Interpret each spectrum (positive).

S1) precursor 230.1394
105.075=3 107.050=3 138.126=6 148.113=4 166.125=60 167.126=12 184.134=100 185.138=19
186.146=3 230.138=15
Tentative composition C12H16N5+. Possibly formed in the source. Observed at 0.8 min.

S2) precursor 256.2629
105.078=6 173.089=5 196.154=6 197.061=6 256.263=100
Tentative composition C16H34NO+. Observed at 2.2 min.

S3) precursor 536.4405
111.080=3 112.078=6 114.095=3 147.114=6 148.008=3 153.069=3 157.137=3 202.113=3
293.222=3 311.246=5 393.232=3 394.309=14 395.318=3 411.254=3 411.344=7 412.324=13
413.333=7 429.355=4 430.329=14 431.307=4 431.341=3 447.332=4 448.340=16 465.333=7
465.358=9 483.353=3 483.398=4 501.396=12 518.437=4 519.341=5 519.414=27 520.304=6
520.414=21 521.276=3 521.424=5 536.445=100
Precursor loses NH3 to 519.414. Formula candidates: C31H58N3O4+ (score 0.46, explains 67%). Observed at 3.8 min.

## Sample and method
Source given for the study: animalia
Acquired on: maXis
Preparation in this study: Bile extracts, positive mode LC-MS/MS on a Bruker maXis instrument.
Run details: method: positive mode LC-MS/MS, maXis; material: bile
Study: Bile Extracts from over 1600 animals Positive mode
